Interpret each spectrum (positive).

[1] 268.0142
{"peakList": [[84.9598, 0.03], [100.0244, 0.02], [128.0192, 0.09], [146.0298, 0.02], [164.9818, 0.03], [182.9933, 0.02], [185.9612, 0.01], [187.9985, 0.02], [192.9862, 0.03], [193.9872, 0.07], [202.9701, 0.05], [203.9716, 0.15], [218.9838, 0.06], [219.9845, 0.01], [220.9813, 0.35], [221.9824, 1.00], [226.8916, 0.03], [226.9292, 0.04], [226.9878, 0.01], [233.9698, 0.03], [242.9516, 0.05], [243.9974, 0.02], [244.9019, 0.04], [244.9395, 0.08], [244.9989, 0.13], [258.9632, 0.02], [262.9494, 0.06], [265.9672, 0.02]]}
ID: Reads as inorganic or metal-containing ion. Estimated probability 0.80. Eluted at 0.6 min.

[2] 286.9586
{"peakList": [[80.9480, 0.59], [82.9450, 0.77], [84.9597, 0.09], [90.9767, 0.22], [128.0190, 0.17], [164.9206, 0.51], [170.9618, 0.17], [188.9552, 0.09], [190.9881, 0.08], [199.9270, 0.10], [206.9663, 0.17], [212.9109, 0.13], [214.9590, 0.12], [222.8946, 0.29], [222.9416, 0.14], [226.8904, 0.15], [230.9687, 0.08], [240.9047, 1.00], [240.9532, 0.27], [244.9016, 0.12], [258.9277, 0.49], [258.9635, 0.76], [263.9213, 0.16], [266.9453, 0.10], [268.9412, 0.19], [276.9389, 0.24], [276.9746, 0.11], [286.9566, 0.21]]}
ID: Reads as inorganic or metal-containing ion. Estimated probability 0.80. Eluted at 0.6 min.

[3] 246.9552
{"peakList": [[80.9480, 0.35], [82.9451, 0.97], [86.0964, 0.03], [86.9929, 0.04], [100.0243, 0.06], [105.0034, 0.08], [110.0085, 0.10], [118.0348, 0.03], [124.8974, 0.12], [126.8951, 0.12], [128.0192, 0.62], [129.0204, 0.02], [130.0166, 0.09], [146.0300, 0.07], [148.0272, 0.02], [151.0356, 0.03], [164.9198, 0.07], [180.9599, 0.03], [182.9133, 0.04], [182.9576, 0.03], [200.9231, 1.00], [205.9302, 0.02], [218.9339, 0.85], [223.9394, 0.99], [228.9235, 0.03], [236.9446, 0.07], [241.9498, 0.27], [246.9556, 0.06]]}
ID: Reads as inorganic or metal-containing ion. Estimated probability 0.80. Eluted at 0.6 min.

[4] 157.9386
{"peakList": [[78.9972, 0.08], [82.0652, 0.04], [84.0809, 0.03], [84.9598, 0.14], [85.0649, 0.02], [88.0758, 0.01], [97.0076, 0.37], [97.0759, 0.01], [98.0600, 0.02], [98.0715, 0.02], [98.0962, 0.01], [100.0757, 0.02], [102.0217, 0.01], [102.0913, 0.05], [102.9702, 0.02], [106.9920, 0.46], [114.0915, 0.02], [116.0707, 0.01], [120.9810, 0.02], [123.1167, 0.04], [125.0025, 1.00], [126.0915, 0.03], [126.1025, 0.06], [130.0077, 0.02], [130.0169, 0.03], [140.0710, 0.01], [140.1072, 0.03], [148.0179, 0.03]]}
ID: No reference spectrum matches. Formula: undetermined. Eluted at 0.6 min.

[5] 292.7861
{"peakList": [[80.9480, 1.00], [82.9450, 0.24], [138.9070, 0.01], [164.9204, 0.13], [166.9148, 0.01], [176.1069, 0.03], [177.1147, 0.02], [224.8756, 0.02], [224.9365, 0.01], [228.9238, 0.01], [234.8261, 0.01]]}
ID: Reads as inorganic or metal-containing ion. Estimated probability 0.80. Eluted at 0.7 min.

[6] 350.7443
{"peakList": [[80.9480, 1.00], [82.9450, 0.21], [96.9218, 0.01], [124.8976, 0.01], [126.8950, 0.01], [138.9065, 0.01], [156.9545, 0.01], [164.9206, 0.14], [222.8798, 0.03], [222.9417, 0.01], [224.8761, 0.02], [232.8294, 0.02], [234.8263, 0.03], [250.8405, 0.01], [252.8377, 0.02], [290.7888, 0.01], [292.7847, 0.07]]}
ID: Reads as inorganic or metal-containing ion. Estimated probability 0.80. Eluted at 0.7 min.

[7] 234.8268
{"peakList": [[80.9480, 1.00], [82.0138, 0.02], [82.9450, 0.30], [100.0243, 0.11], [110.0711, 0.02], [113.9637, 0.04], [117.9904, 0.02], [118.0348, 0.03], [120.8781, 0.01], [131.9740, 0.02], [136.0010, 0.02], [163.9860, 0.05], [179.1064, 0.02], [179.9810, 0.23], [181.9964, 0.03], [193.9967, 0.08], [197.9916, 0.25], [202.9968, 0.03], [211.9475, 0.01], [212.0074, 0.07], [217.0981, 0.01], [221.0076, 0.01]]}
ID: Reads as inorganic or metal-containing ion. This scan alone may not settle the call. Estimated probability 0.78. Eluted at 0.7 min.

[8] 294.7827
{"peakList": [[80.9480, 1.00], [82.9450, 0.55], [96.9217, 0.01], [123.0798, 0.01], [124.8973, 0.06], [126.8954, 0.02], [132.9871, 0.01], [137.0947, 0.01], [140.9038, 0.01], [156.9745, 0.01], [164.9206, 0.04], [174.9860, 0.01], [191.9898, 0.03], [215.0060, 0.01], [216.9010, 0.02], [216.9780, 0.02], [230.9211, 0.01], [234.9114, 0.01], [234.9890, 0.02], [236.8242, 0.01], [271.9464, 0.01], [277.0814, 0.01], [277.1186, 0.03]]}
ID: Reads as inorganic or metal-containing ion. Estimated probability 0.80. Eluted at 0.7 min.

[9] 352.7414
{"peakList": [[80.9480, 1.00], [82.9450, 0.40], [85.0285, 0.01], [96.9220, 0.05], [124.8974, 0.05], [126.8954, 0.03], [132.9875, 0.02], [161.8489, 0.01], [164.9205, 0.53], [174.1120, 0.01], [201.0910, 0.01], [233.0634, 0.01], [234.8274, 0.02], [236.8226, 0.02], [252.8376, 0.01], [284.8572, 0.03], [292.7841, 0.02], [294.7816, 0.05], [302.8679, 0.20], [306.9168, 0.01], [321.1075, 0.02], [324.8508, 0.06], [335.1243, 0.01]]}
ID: Reads as inorganic or metal-containing ion. Estimated probability 0.80. Eluted at 0.7 min.

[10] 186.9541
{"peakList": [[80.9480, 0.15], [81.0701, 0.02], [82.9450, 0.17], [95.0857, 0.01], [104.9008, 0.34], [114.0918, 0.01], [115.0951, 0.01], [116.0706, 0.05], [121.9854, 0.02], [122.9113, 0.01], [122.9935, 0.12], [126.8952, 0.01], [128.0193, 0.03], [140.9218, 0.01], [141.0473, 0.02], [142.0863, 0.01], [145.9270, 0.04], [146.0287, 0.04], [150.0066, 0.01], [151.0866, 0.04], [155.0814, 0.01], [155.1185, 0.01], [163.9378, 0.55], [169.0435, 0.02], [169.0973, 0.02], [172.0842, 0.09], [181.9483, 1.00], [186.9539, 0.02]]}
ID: Reads as inorganic or metal-containing ion. Estimated probability 0.80. Eluted at 0.7 min.

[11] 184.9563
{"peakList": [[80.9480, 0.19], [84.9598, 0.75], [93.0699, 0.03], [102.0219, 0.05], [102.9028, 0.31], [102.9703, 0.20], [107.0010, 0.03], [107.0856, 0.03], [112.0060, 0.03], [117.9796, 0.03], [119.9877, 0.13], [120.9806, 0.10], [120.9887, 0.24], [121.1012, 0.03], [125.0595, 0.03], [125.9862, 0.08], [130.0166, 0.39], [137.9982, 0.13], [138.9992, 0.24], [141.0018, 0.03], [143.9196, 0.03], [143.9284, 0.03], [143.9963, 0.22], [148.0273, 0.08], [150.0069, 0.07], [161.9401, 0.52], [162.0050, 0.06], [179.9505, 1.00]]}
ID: Reads as inorganic or metal-containing ion. Estimated probability 0.80. Eluted at 0.8 min.

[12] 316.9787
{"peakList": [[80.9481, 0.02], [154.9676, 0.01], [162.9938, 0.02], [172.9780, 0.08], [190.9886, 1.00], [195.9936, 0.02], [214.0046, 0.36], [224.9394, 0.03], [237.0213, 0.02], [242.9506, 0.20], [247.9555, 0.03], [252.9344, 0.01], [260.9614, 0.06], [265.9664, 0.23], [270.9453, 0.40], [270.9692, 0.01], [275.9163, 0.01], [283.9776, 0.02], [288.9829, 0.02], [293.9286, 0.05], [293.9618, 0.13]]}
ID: Reads as inorganic or metal-containing ion. Estimated probability 0.80. Eluted at 0.8 min.

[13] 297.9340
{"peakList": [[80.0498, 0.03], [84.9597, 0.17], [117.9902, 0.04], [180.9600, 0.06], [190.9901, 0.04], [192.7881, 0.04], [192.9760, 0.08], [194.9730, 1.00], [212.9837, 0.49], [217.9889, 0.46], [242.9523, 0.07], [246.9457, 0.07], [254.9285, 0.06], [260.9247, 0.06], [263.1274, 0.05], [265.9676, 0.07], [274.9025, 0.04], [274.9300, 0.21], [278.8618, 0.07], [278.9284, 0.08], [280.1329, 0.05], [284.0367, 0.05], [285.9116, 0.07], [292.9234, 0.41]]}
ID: Reads as inorganic or metal-containing ion. Estimated probability 0.80. Eluted at 0.8 min.

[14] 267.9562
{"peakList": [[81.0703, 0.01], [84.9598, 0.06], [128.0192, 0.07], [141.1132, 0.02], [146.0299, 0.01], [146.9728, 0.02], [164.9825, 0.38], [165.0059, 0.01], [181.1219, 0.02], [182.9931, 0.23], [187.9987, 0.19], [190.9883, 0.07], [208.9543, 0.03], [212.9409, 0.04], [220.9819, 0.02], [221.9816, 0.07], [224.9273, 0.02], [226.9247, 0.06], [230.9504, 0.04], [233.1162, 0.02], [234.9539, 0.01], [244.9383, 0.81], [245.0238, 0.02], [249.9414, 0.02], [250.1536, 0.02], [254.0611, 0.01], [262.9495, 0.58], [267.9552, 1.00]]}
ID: Reads as inorganic or metal-containing ion. Estimated probability 0.80. Eluted at 0.8 min.

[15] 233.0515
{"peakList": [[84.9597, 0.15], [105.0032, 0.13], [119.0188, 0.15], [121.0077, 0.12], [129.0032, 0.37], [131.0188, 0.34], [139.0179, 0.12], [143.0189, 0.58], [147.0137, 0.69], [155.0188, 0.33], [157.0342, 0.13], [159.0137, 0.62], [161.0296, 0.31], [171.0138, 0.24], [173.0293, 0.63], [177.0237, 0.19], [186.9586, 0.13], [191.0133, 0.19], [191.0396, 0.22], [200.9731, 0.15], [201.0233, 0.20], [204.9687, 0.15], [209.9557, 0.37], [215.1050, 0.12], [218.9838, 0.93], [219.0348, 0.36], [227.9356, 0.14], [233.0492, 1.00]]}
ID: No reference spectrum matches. Formula: undetermined. Precursor loses C2H2O to 191.0396, C2H4O2 to 173.0293. Eluted at 0.8 min.

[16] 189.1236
{"peakList": [[77.0058, 0.09], [81.0701, 0.08, "C6H9+ loss of C2H8N2O3"], [83.0493, 0.14, "C5H7O+ loss of C3H10N2O2"], [84.0809, 0.15, "C5H10N+ loss of C3H7NO3"], [85.0284, 0.08, "C4H5O2+ loss of C4H12N2O"], [94.9785, 0.07], [97.0285, 0.08, "C5H5O2+ loss of C3H12N2O"], [99.0441, 0.54, "C5H7O2+ loss of C3H10N2O"], [100.0756, 0.08, "C5H10NO+ loss of C3H7NO2"], [102.0549, 0.08, "C4H8NO2+ loss of C4H9NO"], [111.0441, 0.12, "C6H7O2+ loss of C2H10N2O"], [112.0757, 0.34, "C6H10NO+ loss of C2H7NO2"], [118.0862, 0.35, "C5H12NO2+ loss of C3H5NO"], [121.0285, 0.13], [122.9933, 0.55], [124.9891, 1.00], [125.0597, 0.23, "C7H9O2+ loss of CH8N2O"], [127.0753, 0.16, "C7H11O2+ loss of CH6N2O"], [128.0706, 0.07, "C6H10NO2+ loss of C2H7NO"], [129.0742, 0.18], [143.1179, 0.12, "C7H15N2O+ loss of CH2O2"], [144.1019, 0.07, "C7H14NO2+ loss of CH3NO"], [153.0546, 0.18], [171.0240, 0.08], [171.0626, 0.10], [171.1149, 0.07], [172.0966, 0.12, "C8H14NO3+ loss of NH3"], [189.1227, 0.33, "precursor"]]}
ID: The ion is C8H17N2O3+. Estimated probability 0.95. Eluted at 0.9 min.

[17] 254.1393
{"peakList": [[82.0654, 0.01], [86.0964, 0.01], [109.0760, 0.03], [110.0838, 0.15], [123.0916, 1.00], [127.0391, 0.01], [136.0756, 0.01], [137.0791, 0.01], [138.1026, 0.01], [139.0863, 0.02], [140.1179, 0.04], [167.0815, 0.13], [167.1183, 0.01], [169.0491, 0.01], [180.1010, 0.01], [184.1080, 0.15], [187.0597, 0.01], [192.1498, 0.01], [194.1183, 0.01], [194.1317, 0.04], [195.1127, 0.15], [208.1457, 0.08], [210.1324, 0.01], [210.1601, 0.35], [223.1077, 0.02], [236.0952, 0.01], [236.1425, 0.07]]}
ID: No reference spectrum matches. Formula: undetermined. Fragments with one fitting formula: 123.0916 C7H11N2+. Eluted at 1.0 min.

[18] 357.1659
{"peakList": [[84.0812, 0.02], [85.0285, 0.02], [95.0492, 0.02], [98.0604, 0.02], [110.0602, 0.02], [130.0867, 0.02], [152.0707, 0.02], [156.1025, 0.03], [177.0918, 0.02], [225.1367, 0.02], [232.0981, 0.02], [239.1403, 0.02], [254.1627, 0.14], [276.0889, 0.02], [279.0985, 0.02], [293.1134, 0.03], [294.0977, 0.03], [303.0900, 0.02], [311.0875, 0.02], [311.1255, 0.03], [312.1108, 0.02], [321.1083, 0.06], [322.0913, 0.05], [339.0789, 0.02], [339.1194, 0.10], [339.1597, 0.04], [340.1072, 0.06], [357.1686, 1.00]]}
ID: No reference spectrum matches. Formula: undetermined. Fragments with one fitting formula: 152.0707 C8H10NO2+, 130.0867 C6H12NO2+, 110.0602 C6H8NO+, 98.0604 C5H8NO+, 95.0492 C6H7O+, 85.0285 C4H5O2+, 84.0812 C5H10N+. Eluted at 1.2 min.

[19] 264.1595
{"peakList": [[88.0758, 0.01, "C4H10NO+ loss of C11H12O2"], [111.0440, 0.01, "C6H7O2+ loss of C9H15NO"], [126.0549, 0.01, "C6H8NO2+ loss of C9H14O"], [128.0705, 0.01, "C6H10NO2+ loss of C9H12O"], [134.0965, 0.01, "C9H12N+ loss of C6H10O3"], [144.0655, 0.11, "C6H10NO3+ loss of C9H12"], [160.1121, 0.01, "C11H14N+ loss of C4H8O3"], [162.0914, 0.01, "C10H12NO+ loss of C5H10O2"], [190.0709, 0.01], [190.0866, 0.01, "C11H12NO2+ loss of C4H10O"], [190.1224, 0.01, "C12H16NO+ loss of C3H6O2"], [200.1069, 0.01, "C13H14NO+ loss of C2H8O2"], [202.1219, 0.01, "C13H16NO+ loss of C2H6O2"], [204.1015, 0.01, "C12H14NO2+ loss of C3H8O"], [214.1068, 0.01], [218.0820, 0.01], [218.1175, 0.02, "C13H16NO2+ loss of C2H6O"], [220.1317, 0.01], [232.0968, 0.01], [232.1183, 0.01], [236.0909, 0.01], [246.1118, 0.03], [246.1482, 0.01, "C15H20NO2+ loss of H2O"], [247.1077, 0.01], [264.1595, 1.00, "precursor"]]}
ID: Tentative composition C15H22NO3+. Estimated probability 0.76. Eluted at 1.3 min.

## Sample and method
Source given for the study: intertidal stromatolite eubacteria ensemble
MS platform: Q Exactive
Preparation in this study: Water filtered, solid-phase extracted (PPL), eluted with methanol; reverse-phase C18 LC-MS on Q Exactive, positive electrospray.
This injection: site: S9; material: pool water (dissolved organic matter); setting: marine water; method: C18 reverse phase, positive ESI, Q Exactive
Dataset: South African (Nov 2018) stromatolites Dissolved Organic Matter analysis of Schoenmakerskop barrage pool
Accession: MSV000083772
